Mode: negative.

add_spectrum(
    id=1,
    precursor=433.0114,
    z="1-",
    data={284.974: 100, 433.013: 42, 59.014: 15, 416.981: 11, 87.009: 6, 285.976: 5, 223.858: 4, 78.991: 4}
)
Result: No confident formula. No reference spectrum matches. Observed at 1.4 min. Collision energy 30.

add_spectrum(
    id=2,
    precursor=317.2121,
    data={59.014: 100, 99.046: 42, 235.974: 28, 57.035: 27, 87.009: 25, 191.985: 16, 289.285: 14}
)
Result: Ion formula probably C20H29O3-. The spectrum may be mixed. Observed at 1.4 min. Collision energy 30.
Peaks:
57.035 C3H5O-
59.014 C2H3O2-
87.009 C3H3O3-
99.046 C5H7O2-

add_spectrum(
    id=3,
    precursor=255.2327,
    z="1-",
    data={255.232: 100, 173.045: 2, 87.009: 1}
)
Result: Ion formula probably C16H31O2-. A better scan would help confirm this. Observed at 1.4 min. Collision energy 30.

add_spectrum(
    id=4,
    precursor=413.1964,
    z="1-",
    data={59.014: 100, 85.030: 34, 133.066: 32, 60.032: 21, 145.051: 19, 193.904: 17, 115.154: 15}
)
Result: Ion formula probably C24H29O6-. A better scan would help confirm this. Observed at 1.4 min. Collision energy 30.
Peaks:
59.014 C2H3O2-
85.030 C4H5O2-
133.066 C9H9O-
145.051 C6H9O4-

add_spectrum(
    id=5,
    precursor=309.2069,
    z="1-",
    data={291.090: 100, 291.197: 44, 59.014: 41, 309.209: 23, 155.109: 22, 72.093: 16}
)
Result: Ion C18H29O4-, likely [M-H]- of C18H30O4; structure open. The spectrum may be mixed. Observed at 1.4 min. Collision energy 30.

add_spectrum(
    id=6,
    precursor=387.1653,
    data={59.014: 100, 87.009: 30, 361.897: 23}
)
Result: Ion formula probably C18H27O9-. The spectrum may be mixed. Observed at 1.4 min. Collision energy 30.
Peaks:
59.014 C2H3O2-
87.009 C3H3O3-

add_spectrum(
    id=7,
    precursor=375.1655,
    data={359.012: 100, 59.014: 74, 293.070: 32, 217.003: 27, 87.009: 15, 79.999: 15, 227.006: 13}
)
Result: Ion formula probably C17H27O9-. A better scan would help confirm this. Some main peaks are unassigned, so the spectrum may be mixed. The spectrum may be mixed. Observed at 1.4 min. Collision energy 30.

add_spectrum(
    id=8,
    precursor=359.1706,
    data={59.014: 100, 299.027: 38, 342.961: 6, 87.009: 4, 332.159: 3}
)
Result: Ion formula probably C17H27O8-. A better scan would help confirm this. The spectrum may be mixed. Observed at 1.4 min. Collision energy 30.
Peaks:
59.014 C2H3O2-
87.009 C3H3O3-

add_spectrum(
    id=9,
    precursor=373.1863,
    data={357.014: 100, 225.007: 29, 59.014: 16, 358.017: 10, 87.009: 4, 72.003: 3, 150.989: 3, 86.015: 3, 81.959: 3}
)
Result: Ion formula C18H29O8-; adduct and structure open. A better scan would help confirm this. Some main peaks are unassigned, so the spectrum may be mixed. The spectrum may be mixed. Observed at 1.4 min. Collision energy 30.

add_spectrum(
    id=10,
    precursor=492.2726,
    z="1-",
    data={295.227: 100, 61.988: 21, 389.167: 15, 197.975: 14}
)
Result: Ion formula C23H43NO8P-; adduct and structure open. Likely class: Glycerophospholipids. A better scan would help confirm this. Observed at 1.4 min. Collision energy 30.
Peaks:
295.227 C18H31O3- (loss of C5H12NO5P)

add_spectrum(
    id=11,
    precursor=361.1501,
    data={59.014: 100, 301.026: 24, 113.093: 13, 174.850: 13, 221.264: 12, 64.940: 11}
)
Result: Ion formula probably C16H25O9-. A better scan would help confirm this. The spectrum may be mixed. Observed at 1.4 min. Collision energy 30.
Peaks:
59.014 C2H3O2-

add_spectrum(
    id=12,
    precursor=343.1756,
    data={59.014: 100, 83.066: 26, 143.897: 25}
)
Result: Ion formula probably C17H27O7-. The spectrum may be mixed. Observed at 1.4 min. Collision energy 30.
Peaks:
59.014 C2H3O2-

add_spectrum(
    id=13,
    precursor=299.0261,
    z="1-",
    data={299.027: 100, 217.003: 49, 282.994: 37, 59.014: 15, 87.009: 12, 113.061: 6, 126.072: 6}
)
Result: No confident formula. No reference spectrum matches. The spectrum may be mixed. Observed at 1.4 min. Collision energy 30.

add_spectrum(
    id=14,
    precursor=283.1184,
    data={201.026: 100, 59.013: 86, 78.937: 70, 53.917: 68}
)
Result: Ion formula probably C14H19O6-. The spectrum may be mixed. Observed at 1.4 min. Collision energy 30.

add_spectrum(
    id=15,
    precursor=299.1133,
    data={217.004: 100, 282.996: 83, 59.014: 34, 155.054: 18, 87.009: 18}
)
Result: No confident formula. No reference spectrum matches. The spectrum may be mixed. Observed at 1.4 min. Collision energy 30.

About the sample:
Organism: Caenorhabditis elegans
MS platform: Thermo Orbitrap ID-X Tribrid
Preparation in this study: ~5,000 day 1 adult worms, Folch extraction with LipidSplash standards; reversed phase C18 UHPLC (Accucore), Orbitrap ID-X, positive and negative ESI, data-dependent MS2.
Method: negative mode lipidomics, C18
Genotype: wild type
Material: whole worms (day 1 adults)
Time: day 1 adult
Medium: NGM plates with OP50, 51 mM NaCl
Project: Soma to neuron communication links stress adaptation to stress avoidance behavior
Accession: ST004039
